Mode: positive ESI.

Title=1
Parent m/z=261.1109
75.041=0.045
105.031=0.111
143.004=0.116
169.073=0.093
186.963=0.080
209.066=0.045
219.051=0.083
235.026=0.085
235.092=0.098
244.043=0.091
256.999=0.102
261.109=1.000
The ion is C13H18NaO4+. This ion alone may not settle the call. Observed at 0.9 min.

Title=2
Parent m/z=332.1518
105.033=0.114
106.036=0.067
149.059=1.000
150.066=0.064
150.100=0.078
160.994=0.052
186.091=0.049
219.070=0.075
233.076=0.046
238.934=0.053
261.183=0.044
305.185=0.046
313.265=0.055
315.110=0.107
The ion is C18H22NO5+. This scan alone may not settle the call. Confidence 0.94. Observed at 0.9 min.
Candidates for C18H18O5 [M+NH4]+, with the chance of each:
Diethylene glycol dibenzoate, O=C(OCCOCCOC(=O)c1ccccc1)c1ccccc1, p=0.30
not listed, p=0.70
Peak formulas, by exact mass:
m/z 186.091 C12H12NO+
m/z 149.059 C9H9O2+
m/z 105.033 C7H5O+

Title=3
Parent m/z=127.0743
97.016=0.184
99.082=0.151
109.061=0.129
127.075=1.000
Ion formula probably C7H11O2+. Observed at 1.0 min.

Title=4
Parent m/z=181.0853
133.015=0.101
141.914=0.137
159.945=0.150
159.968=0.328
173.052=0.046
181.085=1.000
Ion formula probably C10H13O3+. Observed at 1.0 min.

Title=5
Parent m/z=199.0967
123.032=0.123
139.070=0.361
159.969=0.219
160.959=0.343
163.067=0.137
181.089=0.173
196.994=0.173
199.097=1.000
Ion formula probably C10H15O4+. This ion alone may not settle the call. Observed at 1.1 min.

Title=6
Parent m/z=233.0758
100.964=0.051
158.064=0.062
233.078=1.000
Ion formula probably C11H14NaO4+. This ion alone may not settle the call. Observed at 1.4 min.

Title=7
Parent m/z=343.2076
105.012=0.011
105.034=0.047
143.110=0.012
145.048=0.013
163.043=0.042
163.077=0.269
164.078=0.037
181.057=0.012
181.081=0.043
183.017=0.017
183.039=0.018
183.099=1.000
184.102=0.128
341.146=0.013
Ion formula probably C16H32NaO6+. This scan alone may not settle the call. Confidence 0.86. Observed at 1.4 min.
Peak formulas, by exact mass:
m/z 163.077 C10H11O2+
m/z 105.034 C7H5O+

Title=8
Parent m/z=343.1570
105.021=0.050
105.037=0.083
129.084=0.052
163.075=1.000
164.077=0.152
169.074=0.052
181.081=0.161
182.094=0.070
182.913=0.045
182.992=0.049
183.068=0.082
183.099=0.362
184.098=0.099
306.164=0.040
[M+H]+ of C20H22O5; best candidate, uncertain: Di(propylene glycol) dibenzoate, CC(COCC(C)OC(=O)c1ccccc1)OC(=O)c1ccccc1. Likely class: Benzene and substituted derivatives. This scan alone may not settle the call. Confidence 0.53. Observed at 1.5 min.
Candidates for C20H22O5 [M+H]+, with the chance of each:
Di(propylene glycol) dibenzoate, CC(COCC(C)OC(=O)c1ccccc1)OC(=O)c1ccccc1, p=0.53
2-(2-benzoyloxypropoxy)propyl benzoate, CC(COC(=O)c1ccccc1)OCC(C)OC(=O)c1ccccc1, p=0.09
3-(3-benzoyloxypropoxy)propyl benzoate, O=C(OCCCOCCCOC(=O)c1ccccc1)c1ccccc1, p=0.08
2-(1-benzoyloxypropan-2-yloxy)propyl benzoate, CC(COC(=O)c1ccccc1)OC(C)COC(=O)c1ccccc1, p=0.07
not listed, p=0.23
Peak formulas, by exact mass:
m/z 163.075 C10H11O2+

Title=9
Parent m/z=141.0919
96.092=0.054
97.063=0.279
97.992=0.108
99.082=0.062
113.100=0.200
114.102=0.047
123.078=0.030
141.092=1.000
Ion formula probably C8H13O2+. Confidence 0.51. Observed at 1.6 min.
Peak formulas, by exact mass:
m/z 141.092 C8H13O2+ (precursor)
m/z 99.082 C6H11O+ (C2H2O lost)
m/z 97.063 C6H9O+ (C2H4O lost)

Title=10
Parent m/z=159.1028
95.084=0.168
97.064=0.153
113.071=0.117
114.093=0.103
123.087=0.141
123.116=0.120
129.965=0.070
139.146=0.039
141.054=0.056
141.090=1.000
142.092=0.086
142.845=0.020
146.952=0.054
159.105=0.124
C8H15O3+; most likely C8H14O3 as [M+H]+. No structure assigned. This scan alone may not settle the call. Confidence 0.89. Observed at 1.6 min.
Peak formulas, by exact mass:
m/z 141.090 C8H13O2+ (H2O lost)
m/z 97.064 C6H9O+ (C2H6O2 lost)
m/z 95.084 C7H11+ (CH2O2 + H2O lost)

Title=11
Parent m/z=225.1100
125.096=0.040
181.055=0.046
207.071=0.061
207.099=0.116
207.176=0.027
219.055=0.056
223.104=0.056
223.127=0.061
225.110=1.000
Ion formula probably C10H18NaO4+. This scan alone may not settle the call. Observed at 1.7 min.

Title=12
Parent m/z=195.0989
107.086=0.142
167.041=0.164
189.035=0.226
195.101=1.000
Ion formula probably C9H16NaO3+. This scan alone may not settle the call. Observed at 1.8 min.

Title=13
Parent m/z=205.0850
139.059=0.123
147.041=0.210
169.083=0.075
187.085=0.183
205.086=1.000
Ion formula probably C10H14NaO3+. This ion alone may not settle the call. Observed at 1.8 min.

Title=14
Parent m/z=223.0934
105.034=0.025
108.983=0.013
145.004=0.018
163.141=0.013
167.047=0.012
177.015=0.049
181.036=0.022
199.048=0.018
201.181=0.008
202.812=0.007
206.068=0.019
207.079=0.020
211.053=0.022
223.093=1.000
Ion formula probably C10H16NaO4+. This scan alone may not settle the call. Observed at 1.9 min.

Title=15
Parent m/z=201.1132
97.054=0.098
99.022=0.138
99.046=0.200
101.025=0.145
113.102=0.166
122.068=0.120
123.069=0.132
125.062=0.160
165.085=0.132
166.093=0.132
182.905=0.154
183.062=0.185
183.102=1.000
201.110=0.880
Ion formula probably C10H17O4+. This scan alone may not settle the call. Observed at 2.0 min.

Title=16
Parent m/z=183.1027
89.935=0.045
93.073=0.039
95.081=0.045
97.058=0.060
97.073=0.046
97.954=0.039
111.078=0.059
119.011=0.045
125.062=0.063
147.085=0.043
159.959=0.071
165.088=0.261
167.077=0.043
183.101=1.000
Ion formula probably C10H15O3+. This scan alone may not settle the call. Observed at 2.0 min.

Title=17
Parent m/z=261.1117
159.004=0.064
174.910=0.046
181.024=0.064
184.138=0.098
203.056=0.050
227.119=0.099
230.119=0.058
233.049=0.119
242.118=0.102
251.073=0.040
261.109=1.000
Ion formula probably C13H18NaO4+. This ion alone may not settle the call. Observed at 2.1 min.

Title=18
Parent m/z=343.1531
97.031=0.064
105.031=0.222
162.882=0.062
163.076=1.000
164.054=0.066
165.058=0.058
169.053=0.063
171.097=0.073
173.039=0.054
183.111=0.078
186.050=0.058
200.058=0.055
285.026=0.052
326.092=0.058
[M+H]+ of C20H22O5; best candidate, uncertain: Di(propylene glycol) dibenzoate, CC(COCC(C)OC(=O)c1ccccc1)OC(=O)c1ccccc1. Likely class: Benzene and substituted derivatives. Confidence 0.60. Observed at 2.1 min.
Candidates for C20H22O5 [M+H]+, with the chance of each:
Di(propylene glycol) dibenzoate, CC(COCC(C)OC(=O)c1ccccc1)OC(=O)c1ccccc1, p=0.60
2-(2-benzoyloxypropoxy)propyl benzoate, CC(COC(=O)c1ccccc1)OCC(C)OC(=O)c1ccccc1, p=0.08
3-(3-benzoyloxypropoxy)propyl benzoate, O=C(OCCCOCCCOC(=O)c1ccccc1)c1ccccc1, p=0.06
not listed, p=0.26
Peak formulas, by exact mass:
m/z 163.076 C10H11O2+

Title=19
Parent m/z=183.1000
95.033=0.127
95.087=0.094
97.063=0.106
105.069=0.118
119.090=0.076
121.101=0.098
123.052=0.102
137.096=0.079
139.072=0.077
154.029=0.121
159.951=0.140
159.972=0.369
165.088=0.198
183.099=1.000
Ion formula probably C10H15O3+. This scan alone may not settle the call. Observed at 2.1 min.

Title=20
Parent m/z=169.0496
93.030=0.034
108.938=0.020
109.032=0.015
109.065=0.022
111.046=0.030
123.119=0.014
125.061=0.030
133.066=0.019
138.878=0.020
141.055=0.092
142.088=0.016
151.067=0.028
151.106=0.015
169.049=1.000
C8H9O4+; most likely C8H8O4 as [M+H]+. No structure assigned. Observed at 2.1 min.

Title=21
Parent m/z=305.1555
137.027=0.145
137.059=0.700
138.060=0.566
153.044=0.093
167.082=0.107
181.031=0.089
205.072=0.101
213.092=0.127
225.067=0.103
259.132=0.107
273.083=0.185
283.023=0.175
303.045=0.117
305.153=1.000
Ion formula probably C12H26NaO7+. This ion alone may not settle the call. Observed at 2.1 min.

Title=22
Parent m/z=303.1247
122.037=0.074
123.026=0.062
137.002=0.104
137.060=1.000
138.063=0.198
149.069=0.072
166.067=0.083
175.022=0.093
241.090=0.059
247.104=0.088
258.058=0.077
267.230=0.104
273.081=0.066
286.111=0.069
Ion formula probably C17H19O5+. This scan alone may not settle the call. Confidence 0.71. Observed at 2.1 min.
Peak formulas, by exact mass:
m/z 137.060 C8H9O2+

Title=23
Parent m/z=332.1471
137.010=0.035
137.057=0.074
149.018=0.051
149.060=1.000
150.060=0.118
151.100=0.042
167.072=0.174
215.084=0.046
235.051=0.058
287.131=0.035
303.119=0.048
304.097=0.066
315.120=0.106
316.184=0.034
C18H22NO5+; most likely C18H18O5 as [M+NH4]+. No structure assigned. Confidence 0.72. Observed at 2.2 min.
Candidates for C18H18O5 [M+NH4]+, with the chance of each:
Diethylene glycol dibenzoate, O=C(OCCOCCOC(=O)c1ccccc1)c1ccccc1, p=0.38
not listed, p=0.62
Peak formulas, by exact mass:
m/z 315.120 C18H19O5+ (NH3 lost)
m/z 303.119 C17H19O5+ (CH3N lost)
m/z 215.084 C17H11+
m/z 149.060 C9H9O2+

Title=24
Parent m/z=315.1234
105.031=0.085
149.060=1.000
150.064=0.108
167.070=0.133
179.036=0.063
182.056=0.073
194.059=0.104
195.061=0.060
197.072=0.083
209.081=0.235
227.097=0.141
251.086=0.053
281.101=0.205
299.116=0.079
C18H19O5+; most likely C18H18O5 as [M+H]+. No structure assigned. This scan alone may not settle the call. Confidence 0.74. Observed at 2.2 min.
Candidates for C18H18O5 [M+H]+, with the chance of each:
Diethylene glycol dibenzoate, O=C(OCCOCCOC(=O)c1ccccc1)c1ccccc1, p=0.15
not listed, p=0.85
Peak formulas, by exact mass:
m/z 209.081 C11H13O4+
m/z 167.070 C9H11O3+
m/z 149.060 C9H9O2+

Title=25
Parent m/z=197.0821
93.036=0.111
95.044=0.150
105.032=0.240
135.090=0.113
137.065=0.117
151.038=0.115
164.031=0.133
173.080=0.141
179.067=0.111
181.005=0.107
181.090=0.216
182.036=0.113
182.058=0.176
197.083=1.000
The ion is C10H13O4+. This scan alone may not settle the call. Observed at 2.3 min.

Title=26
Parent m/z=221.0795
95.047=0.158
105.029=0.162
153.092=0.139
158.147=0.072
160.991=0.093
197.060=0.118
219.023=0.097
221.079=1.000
The ion is C10H14NaO4+. This ion alone may not settle the call. Observed at 2.3 min.

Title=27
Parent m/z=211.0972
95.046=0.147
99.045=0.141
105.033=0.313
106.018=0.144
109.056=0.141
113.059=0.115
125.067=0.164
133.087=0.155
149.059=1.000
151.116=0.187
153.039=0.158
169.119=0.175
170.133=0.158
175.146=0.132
Ranked ion formulas (unconfirmed): C11H15O4+ 0.23. Observed at 2.3 min.

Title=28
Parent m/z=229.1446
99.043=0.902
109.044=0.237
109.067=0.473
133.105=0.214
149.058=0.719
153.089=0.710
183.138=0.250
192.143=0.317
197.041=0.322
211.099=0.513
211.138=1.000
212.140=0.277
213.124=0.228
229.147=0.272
Ion formula probably C12H21O4+. This scan alone may not settle the call. Some main peaks are unassigned, so the spectrum may be mixed. Observed at 2.3 min.

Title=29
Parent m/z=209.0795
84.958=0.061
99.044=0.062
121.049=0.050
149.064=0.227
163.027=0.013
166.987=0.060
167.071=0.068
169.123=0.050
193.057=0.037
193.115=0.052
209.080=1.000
Ion formula probably C11H13O4+. This scan alone may not settle the call. Observed at 2.4 min.

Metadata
Source given for the study: environmental samples
MS platform: maXis
Method: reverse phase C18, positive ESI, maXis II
Setting: semi-arid steppe facility
Treatment: cadaver decomposition
Material: soil swab near human cadaver
Title: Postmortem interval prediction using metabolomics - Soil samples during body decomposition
